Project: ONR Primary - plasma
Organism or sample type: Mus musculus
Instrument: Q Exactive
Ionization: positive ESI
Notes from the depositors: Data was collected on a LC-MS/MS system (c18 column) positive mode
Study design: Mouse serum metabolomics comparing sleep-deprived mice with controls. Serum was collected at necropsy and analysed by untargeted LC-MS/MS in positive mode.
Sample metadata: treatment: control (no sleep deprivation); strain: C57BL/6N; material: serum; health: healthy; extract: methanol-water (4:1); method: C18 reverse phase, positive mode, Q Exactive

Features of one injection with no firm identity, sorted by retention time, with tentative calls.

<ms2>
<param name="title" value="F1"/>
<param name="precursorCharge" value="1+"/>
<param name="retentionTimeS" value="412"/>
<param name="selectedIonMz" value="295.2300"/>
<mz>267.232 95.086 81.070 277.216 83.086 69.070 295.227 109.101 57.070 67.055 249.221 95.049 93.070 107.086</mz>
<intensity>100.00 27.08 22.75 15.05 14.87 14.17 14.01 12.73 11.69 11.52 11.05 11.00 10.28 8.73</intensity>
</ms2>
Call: Small ions: 95.086 C7H11+, 95.049 C6H7O+, 93.070 C7H9+, 83.086 C6H11+, 81.070 C6H9+, 69.070 C5H9+, 67.055 C5H7+, 57.070 C4H9+. No confident formula. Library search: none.

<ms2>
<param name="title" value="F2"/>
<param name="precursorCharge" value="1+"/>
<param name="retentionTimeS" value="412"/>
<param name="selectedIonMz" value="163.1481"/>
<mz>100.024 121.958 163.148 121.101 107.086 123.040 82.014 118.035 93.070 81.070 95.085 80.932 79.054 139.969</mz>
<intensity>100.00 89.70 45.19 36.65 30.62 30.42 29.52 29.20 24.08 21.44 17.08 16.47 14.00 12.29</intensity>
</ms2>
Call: The ion is C12H19+. A better scan would help confirm this. Some main peaks are unassigned, so the spectrum may be mixed.

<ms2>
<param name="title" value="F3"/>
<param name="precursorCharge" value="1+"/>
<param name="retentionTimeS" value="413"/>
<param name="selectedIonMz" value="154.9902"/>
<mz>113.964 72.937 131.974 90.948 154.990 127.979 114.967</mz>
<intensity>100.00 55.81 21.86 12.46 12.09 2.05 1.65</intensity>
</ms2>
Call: Likely inorganic or metal-containing ion. Confidence 0.80.
